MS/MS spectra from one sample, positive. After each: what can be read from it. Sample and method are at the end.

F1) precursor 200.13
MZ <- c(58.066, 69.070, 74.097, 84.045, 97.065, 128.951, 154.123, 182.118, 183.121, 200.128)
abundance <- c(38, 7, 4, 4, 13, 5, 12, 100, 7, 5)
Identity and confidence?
By mass alone: 69.070 C5H9+, 58.066 C3H8N+. RT 2.3 min.

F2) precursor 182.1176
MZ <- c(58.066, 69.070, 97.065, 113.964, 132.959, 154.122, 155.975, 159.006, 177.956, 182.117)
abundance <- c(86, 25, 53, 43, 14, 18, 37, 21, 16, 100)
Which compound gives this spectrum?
By mass alone: 69.070 C5H9+, 58.066 C3H8N+. RT 2.3 min.

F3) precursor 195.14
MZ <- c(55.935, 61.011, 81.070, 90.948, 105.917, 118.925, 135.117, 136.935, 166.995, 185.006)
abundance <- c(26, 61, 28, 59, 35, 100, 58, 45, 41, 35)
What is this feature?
By mass alone: 81.070 C6H9+. RT 2.3 min.

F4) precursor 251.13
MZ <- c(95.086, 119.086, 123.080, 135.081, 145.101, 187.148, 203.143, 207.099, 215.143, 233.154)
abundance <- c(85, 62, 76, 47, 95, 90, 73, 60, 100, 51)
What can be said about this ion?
By mass alone: 119.086 C9H11+, 95.086 C7H11+. RT 2.4 min.

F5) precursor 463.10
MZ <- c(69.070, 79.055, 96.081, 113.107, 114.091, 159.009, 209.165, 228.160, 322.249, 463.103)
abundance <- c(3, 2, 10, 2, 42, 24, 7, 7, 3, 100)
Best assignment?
By mass alone: 113.107 C6H13N2+, 96.081 C6H10N+, 79.055 C6H7+, 69.070 C5H9+. RT 2.5 min.

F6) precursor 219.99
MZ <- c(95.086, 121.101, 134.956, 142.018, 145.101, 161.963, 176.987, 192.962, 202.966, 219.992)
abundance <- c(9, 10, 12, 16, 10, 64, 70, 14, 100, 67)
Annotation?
No annotation. RT 2.6 min.

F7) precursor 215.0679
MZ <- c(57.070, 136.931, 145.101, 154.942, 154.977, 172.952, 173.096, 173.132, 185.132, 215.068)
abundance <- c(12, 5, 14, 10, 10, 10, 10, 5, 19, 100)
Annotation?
By mass alone: 57.070 C4H9+. RT 2.6 min.

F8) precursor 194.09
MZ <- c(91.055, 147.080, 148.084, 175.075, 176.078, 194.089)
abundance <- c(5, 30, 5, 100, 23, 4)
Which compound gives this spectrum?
C11H13O3+; most likely C11H12O3 as [M+H]+. No structure assigned. The selected precursor is its M+1 isotope peak. (p = 0.89). RT 2.6 min.

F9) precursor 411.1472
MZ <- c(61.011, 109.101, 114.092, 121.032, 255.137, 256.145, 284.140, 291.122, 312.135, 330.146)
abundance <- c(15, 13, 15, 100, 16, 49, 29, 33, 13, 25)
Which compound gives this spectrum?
By mass alone: 109.101 C8H13+. RT 2.7 min.

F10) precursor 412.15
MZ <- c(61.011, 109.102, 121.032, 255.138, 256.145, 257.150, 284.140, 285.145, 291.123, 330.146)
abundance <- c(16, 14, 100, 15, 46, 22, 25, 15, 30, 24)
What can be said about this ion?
C20H27O7S+; most likely C20H26O7S as [M+H]+. No structure assigned. The selected precursor is its M+1 isotope peak. (p = 0.71). RT 2.7 min.

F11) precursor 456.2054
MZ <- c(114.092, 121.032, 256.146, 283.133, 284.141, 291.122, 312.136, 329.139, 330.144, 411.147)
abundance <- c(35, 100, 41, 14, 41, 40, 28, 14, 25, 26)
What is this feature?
Unassigned. RT 2.7 min.

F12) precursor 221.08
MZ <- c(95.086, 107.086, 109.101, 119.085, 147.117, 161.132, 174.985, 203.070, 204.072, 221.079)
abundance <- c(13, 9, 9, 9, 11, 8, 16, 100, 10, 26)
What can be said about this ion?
By mass alone: 119.085 C9H11+, 109.101 C8H13+, 107.086 C8H11+, 95.086 C7H11+. RT 2.8 min.

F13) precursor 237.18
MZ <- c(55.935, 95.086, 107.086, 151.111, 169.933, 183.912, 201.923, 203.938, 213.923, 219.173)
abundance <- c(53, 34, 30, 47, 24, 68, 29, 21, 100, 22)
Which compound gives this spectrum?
No annotation. RT 2.8 min.

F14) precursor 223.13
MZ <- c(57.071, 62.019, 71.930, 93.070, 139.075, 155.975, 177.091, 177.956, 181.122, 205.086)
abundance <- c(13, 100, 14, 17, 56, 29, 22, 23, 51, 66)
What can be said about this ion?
By mass alone: 57.071 C4H9+. RT 2.8 min.

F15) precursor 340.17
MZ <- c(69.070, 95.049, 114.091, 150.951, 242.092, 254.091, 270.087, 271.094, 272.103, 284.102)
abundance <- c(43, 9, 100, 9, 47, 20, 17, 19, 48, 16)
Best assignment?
By mass alone: 69.070 C5H9+. RT 2.8 min.

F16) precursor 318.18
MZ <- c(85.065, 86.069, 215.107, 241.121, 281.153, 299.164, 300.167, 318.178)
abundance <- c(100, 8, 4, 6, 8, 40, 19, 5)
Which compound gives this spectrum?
Ion formula C19H25O4+; adduct and structure open. The selected precursor is its M+1 isotope peak. (p = 0.93). RT 2.9 min.

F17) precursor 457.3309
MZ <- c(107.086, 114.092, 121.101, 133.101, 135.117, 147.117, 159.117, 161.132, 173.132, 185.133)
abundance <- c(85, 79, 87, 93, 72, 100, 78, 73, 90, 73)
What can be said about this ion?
By mass alone: 161.132 C12H17+, 107.086 C8H11+. RT 2.9 min.

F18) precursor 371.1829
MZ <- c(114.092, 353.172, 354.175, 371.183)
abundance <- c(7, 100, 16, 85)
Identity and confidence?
No confident match or formula. RT 3.0 min.

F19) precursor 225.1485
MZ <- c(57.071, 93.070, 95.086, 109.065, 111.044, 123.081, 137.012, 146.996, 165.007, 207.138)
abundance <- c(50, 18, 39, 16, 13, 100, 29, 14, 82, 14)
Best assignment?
By mass alone: 109.065 C7H9O+, 95.086 C7H11+, 93.070 C7H9+, 57.071 C4H9+. RT 3.0 min.

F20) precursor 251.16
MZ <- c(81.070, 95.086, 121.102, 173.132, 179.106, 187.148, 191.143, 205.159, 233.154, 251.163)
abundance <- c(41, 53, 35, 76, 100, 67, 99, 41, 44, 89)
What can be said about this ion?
By mass alone: 95.086 C7H11+. RT 3.0 min.

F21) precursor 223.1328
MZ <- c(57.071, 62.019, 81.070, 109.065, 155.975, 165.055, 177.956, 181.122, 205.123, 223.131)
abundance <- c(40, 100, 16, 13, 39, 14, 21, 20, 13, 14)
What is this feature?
By mass alone: 81.070 C6H9+, 57.071 C4H9+. RT 3.0 min.

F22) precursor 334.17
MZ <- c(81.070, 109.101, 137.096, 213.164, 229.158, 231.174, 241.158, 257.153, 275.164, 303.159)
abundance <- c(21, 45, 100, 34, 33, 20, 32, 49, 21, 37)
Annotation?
By mass alone: 109.101 C8H13+, 81.070 C6H9+. RT 3.1 min.

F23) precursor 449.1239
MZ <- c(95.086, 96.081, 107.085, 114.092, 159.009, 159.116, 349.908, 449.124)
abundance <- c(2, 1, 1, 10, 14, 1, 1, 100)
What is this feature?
By mass alone: 107.085 C8H11+, 96.081 C6H10N+, 95.086 C7H11+. RT 3.1 min.

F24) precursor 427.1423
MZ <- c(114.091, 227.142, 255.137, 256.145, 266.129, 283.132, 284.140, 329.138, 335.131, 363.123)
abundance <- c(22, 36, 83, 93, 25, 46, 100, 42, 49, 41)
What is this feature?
No confident match or formula. RT 3.1 min.

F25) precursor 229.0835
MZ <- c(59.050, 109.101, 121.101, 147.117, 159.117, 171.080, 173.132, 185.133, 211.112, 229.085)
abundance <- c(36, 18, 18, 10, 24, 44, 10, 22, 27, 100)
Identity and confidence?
By mass alone: 109.101 C8H13+, 59.050 C3H7O+. RT 3.1 min.

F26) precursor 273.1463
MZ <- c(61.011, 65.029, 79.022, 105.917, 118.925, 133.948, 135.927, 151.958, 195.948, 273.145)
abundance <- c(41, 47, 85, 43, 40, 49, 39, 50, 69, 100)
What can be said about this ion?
No confident match or formula. RT 3.2 min.

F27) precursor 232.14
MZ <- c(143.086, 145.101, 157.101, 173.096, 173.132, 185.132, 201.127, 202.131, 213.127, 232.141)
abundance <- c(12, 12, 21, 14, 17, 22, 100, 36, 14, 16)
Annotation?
Unknown. RT 3.2 min.

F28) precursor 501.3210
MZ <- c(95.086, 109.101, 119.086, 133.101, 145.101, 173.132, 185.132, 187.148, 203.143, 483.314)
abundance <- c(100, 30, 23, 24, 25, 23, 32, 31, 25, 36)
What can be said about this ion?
By mass alone: 173.132 C13H17+, 119.086 C9H11+, 109.101 C8H13+, 95.086 C7H11+. RT 3.3 min.

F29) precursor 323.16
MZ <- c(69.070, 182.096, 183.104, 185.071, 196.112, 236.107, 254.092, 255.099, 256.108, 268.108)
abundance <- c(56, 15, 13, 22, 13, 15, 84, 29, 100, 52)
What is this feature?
Reads as metal adduct ion. (p = 0.56). RT 3.3 min.

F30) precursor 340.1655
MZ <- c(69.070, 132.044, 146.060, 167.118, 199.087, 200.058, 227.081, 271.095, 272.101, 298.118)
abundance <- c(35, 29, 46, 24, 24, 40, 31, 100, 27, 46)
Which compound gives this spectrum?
By mass alone: 69.070 C5H9+. RT 3.3 min.

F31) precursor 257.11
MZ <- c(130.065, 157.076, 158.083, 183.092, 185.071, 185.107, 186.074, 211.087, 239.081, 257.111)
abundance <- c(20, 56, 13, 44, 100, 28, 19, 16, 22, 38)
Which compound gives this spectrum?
By mass alone: 157.076 C10H9N2+, 130.065 C9H8N+. RT 3.3 min.

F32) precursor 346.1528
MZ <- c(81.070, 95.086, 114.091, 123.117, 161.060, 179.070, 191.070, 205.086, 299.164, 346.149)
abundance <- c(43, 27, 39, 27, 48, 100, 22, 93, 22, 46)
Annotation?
By mass alone: 95.086 C7H11+, 81.070 C6H9+. RT 3.4 min.

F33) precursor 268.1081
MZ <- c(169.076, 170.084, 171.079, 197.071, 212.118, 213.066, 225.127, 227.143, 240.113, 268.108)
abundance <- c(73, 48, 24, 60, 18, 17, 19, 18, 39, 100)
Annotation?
Unknown. RT 3.4 min.

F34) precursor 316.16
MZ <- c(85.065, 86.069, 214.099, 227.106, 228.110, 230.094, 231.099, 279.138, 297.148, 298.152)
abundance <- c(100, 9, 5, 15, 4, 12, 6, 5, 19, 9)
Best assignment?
By mass alone: 85.065 C5H9O+. RT 3.4 min.

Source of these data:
Organism or sample type: Euphorbiaceae
Instrument: Q-Exactive Plus
Preparation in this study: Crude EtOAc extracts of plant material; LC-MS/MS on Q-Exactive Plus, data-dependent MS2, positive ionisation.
Method: Q-Exactive Plus, ddMS2, positive mode
Material: plant crude extract
Setting: New Caledonia
Extract: ethyl acetate
Dataset: New Caledonian Euphorbiaceae part2
